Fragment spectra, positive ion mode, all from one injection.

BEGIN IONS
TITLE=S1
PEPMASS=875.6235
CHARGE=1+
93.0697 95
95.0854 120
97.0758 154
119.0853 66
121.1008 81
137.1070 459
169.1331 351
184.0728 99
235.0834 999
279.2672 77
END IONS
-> By mass alone: 137.1070 C8H13N2+, 121.1008 C9H13+, 119.0853 C9H11+, 97.0758 C5H9N2+, 95.0854 C7H11+, 93.0697 C7H9+. Formula: undetermined. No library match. Eluted at 53.0 min.

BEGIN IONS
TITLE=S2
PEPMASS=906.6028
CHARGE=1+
309.2286 152
310.1038 162 C11H21NO7P+
429.1284 163
639.6012 333
640.5987 999
651.6608 442 C43H87O3+
720.5649 265
874.8154 594
888.6952 461
889.8262 164
END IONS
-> Best ion formula, uncertain: C47H89NO13P+. This ion alone may not settle the call. Estimated probability 0.83. Eluted at 53.0 min.

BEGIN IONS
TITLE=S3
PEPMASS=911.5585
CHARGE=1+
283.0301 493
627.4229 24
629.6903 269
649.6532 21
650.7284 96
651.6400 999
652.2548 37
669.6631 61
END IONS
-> Probably PI 38:3, C47H85O13P, as [M+Na]+. This scan alone may not settle the call. Estimated probability 0.71. Eluted at 53.0 min.

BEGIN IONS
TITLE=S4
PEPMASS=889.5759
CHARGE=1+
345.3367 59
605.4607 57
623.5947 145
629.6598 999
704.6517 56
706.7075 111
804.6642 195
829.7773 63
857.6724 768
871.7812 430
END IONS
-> Best ion formula, uncertain: C47H86O13P+. This scan alone may not settle the call. Much of the strong signal is not assigned to this ion. Eluted at 53.1 min.

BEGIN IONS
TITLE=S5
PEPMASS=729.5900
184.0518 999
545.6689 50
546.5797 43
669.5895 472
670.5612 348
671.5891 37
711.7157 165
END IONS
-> A weak lead: SM 36:2;O2, C41H81N2O6P, [M+H]+. This scan alone may not settle the call. Estimated probability 0.69. Eluted at 53.1 min.

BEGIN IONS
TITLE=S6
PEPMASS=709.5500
184.0366 999 C4H11NO5P+
185.0197 345
185.9996 226
187.0490 25
END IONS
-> A weak lead: PC 29:0, C37H74NO8P, [M+NH4]+. This scan alone may not settle the call. Estimated probability 0.64. Eluted at 53.2 min.

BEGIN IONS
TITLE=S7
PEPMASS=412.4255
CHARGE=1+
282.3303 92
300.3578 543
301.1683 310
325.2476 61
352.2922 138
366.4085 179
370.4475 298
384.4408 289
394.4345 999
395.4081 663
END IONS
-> Best ion formula, uncertain: C25H54N3O+. This scan alone may not settle the call. Much of the strong signal is not assigned to this ion. Eluted at 53.2 min.

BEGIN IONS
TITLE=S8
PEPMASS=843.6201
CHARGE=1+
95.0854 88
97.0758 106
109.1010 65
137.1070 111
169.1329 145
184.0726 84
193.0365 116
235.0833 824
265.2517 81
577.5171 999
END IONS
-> By mass alone: 137.1070 C8H13N2+, 109.1010 C8H13+, 97.0758 C5H9N2+, 95.0854 C7H11+. Formula: undetermined. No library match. Eluted at 53.3 min.

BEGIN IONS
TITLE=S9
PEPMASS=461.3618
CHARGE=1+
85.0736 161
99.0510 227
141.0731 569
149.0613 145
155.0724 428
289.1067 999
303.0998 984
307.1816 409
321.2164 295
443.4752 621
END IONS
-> Ion formula C29H49O4+; adduct and structure open. This scan alone may not settle the call. Much of the strong signal is not assigned to this ion. Eluted at 53.4 min.

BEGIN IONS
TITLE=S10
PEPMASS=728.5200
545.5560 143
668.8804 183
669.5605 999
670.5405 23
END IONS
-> Ion formula C38H76NNaO8P+; adduct and structure open. This scan alone may not settle the call. Much of the strong signal is not assigned to this ion. Eluted at 53.5 min.

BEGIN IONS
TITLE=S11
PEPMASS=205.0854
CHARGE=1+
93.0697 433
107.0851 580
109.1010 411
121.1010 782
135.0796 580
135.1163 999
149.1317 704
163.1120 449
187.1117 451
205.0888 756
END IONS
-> Ion formula C12H13O3+; adduct and structure open. Eluted at 53.6 min.

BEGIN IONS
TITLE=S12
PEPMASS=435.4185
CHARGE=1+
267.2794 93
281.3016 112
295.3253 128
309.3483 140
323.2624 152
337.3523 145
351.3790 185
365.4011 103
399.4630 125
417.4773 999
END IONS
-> Ion formula C29H55O2+; adduct and structure open. This scan alone may not settle the call. Much of the strong signal is not assigned to this ion. Eluted at 53.6 min.

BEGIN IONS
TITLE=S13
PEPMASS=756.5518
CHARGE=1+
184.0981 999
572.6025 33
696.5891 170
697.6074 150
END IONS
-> Best ion formula, uncertain: C42H79NO8P+. This scan alone may not settle the call. Eluted at 53.6 min.

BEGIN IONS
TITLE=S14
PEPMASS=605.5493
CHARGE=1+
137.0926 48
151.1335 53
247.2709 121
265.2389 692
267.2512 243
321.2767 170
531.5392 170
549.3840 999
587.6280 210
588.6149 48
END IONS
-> Ion formula C39H73O4+; adduct and structure open. This scan alone may not settle the call. Eluted at 54.1 min.

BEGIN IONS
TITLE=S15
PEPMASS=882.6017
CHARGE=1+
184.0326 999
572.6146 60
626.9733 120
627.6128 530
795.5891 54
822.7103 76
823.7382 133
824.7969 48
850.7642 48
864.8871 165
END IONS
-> Best ion formula, uncertain: C52H85NO8P+. This scan alone may not settle the call. Eluted at 54.1 min.

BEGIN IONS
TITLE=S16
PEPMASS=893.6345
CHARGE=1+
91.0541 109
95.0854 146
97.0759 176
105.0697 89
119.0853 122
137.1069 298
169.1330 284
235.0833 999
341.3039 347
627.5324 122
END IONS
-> By mass alone: 137.1069 C8H13N2+, 119.0853 C9H11+, 105.0697 C8H9+, 97.0759 C5H9N2+, 95.0854 C7H11+, 91.0541 C7H7+. Formula: undetermined. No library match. Eluted at 54.1 min.

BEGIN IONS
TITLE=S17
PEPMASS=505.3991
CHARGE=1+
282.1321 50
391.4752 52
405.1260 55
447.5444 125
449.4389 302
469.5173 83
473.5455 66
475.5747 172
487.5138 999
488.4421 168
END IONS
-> Best ion formula, uncertain: C30H53N2O4+. This scan alone may not settle the call. Eluted at 54.2 min.

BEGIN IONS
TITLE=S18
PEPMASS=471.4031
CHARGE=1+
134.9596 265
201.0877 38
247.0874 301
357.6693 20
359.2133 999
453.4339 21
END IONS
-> Ion formula C28H55O5+; adduct and structure open. This scan alone may not settle the call. Much of the strong signal is not assigned to this ion. Eluted at 54.4 min.

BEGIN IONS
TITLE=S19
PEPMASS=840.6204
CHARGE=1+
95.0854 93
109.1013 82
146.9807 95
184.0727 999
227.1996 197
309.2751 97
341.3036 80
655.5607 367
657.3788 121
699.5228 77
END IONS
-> By mass alone: 109.1013 C8H13+, 95.0854 C7H11+. Formula: undetermined. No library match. Eluted at 54.4 min.

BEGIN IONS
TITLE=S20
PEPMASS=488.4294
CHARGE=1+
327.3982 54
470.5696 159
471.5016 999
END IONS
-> Best ion formula, uncertain: C28H58NO5+. This ion alone may not settle the call. Much of the strong signal is not assigned to this ion. Eluted at 54.5 min.

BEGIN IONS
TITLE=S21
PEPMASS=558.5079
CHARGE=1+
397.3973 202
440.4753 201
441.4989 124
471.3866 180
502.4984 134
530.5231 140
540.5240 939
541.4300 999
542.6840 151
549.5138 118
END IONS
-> Best ion formula, uncertain: C33H68NO5+. This scan alone may not settle the call. Eluted at 54.6 min.

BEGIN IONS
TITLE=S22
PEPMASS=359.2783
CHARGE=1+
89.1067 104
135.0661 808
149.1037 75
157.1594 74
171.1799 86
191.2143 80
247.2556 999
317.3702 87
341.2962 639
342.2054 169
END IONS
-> By mass alone: 157.1594 C10H21O+, 89.1067 C4H13N2+. Formula: undetermined. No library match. Eluted at 54.6 min.

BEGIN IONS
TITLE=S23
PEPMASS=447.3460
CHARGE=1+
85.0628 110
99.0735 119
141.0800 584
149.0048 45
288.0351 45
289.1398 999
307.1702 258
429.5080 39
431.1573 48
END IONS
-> Best ion formula, uncertain: C28H47O4+. Much of the strong signal is not assigned to this ion. Eluted at 54.7 min.

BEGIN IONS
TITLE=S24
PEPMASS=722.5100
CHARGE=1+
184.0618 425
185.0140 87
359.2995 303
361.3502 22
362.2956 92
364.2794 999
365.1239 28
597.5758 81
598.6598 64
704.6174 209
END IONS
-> Ion formula C41H73NO7P+; adduct and structure open. This scan alone may not settle the call. Eluted at 54.8 min.

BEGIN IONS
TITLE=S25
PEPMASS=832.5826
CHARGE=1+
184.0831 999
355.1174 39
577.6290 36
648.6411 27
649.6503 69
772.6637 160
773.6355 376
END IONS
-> Best ion formula, uncertain: C48H83NO8P+. This scan alone may not settle the call. Eluted at 55.0 min.

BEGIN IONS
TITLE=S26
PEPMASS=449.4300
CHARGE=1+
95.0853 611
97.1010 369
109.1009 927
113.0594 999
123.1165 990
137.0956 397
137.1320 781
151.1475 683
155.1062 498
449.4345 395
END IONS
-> By mass alone: 151.1475 C11H19+, 137.1320 C10H17+, 123.1165 C9H15+, 109.1009 C8H13+, 97.1010 C7H13+, 95.0853 C7H11+. Formula: undetermined. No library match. Eluted at 55.1 min.

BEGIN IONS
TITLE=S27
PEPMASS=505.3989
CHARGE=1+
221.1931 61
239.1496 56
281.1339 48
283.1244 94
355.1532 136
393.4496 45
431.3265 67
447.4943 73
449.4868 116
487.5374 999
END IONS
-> Reads as siloxane background ion. This scan alone may not settle the call. Estimated probability 0.93. Eluted at 55.3 min.

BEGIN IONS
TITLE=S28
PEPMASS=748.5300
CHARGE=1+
184.0228 376
184.9916 108
186.0460 39
359.2590 235 C23H35O3+
361.2892 27
362.3245 26
388.3208 99 C25H42NO2+
390.2770 999
730.5898 207
END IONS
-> Best ion formula, uncertain: C43H75NO7P+. Estimated probability 0.89. Eluted at 55.3 min.

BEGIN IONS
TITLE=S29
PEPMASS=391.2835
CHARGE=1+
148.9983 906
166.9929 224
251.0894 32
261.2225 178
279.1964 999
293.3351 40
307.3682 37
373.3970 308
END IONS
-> Likely formula C24H38O4 ([M+H]+, ion C24H39O4+). Eluted at 55.3 min.

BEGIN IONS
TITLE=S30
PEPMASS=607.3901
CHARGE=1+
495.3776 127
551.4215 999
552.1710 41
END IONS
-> Best ion formula, uncertain: C38H56O4P+. This scan alone may not settle the call. Much of the strong signal is not assigned to this ion. Eluted at 55.4 min.

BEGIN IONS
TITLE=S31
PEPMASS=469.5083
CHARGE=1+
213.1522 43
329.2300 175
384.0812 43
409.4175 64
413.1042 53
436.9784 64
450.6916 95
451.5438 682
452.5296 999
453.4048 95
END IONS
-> Best ion formula, uncertain: C30H65N2O+. This scan alone may not settle the call. Eluted at 56.1 min.

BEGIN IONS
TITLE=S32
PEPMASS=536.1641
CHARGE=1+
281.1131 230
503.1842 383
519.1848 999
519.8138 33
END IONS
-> Reads as siloxane background ion. This scan alone may not settle the call. Estimated probability 0.93. Eluted at 56.1 min.

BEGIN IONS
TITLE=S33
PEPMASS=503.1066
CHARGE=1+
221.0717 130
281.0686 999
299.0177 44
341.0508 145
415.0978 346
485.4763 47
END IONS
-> Reads as siloxane background ion. This scan alone may not settle the call. Estimated probability 0.93. Eluted at 56.3 min.

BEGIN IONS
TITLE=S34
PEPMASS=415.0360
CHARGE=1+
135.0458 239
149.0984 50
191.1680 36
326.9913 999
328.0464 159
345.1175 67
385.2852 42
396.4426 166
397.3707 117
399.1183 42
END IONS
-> Reads as inorganic or metal-containing ion. This scan alone may not settle the call. Estimated probability 0.76. Eluted at 56.3 min.

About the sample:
Sample origin: Homo sapiens
Instrument: LTQ Orbitrap Velos
Time: 12 h
Method: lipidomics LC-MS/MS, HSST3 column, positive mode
Material: primary lung fibroblasts
Treatment: icMERS-CoV infection
Project: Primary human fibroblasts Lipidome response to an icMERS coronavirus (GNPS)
